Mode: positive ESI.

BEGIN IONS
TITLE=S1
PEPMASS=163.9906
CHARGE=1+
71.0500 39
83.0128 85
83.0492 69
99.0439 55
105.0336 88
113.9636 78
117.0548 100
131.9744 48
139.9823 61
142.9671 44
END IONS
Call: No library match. Formula: undetermined. It comes off at 2.7 min.

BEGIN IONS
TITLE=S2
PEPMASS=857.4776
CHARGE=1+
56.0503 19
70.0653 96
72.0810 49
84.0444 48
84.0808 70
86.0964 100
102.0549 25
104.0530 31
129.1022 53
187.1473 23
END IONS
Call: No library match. Formula: undetermined. By mass alone: 129.1022 C6H13N2O+, 102.0549 C4H8NO2+, 86.0964 C5H12N+, 84.0808 C5H10N+, 84.0444 C4H6NO+, 72.0810 C4H10N+, 70.0653 C4H8N+, 56.0503 C3H6N+. Often a marker: 86.0964 (leucine or isoleucine immonium), 84.0808 (lysine or pipecolate immonium), 84.0444 (glutamate or glutamine fragment); isomers are possible. It comes off at 3.3 min.

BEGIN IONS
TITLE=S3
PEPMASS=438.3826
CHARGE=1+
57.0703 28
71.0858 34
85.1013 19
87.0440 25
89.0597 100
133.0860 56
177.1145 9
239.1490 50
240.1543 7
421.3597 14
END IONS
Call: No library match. Formula: undetermined. By mass alone: 133.0860 C6H13O3+, 89.0597 C4H9O2+, 87.0440 C4H7O2+, 85.1013 C6H13+, 71.0858 C5H11+, 57.0703 C4H9+. Often a marker: 133.0860 (polyethylene glycol unit), 89.0597 (polyethylene glycol unit); isomers are possible. It comes off at 4.6 min.

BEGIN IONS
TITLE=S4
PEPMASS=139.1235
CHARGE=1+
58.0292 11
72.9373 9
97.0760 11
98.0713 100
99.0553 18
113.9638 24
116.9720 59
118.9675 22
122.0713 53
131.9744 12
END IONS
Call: Best ion formula, uncertain: C8H15N2+. The call may need more than this one scan. Some main peaks are unassigned, so the spectrum may be mixed. It comes off at 6.1 min.

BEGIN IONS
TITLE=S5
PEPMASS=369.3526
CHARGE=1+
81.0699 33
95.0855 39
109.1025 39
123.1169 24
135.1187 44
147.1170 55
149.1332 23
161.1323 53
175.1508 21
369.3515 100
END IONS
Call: Best ion formula, uncertain: C27H45+. A better scan would help confirm this. (p = 0.84). It comes off at 6.8 min.
Peaks: 369.3515 precursor | 161.1323 C12H17+ | 149.1332 C11H17+ | 147.1170 C11H15+ | 123.1169 C9H15+ | 95.0855 C7H11+ | 81.0699 C6H9+
Ranked candidates for C27H48O2 [M+H-2H2O]+: 5-beta-cholestan-3-beta,6-beta-diol, CC(C)CCCC(C)C1CCC2C3CC(O)C4CC(O)CCC4(C)C3CCC12C: 0.09 | CC(C)CCCC(C)C1CCC2C3CCC4CC(O)CC(O)C4(C)C3CCC12C: 0.04 | 5beta-cholestane-3alpha,7alpha-diol, CC(C)CCCC(C)C1CCC2C3C(O)CC4CC(O)CCC4(C)C3CCC12C: 0.04 | 5alpha-Hydroxycholesterol, CC(C)CCCC(C)C1CCC2C3CCC4(O)CC(O)CCC4(C)C3CCC12C: 0.04 | other: 0.79

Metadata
Instrument: Q-Exactive
Run type: blank
Method: C18 reversed-phase, positive mode, Q-Exactive
Study: Mouse Blood Metabolites
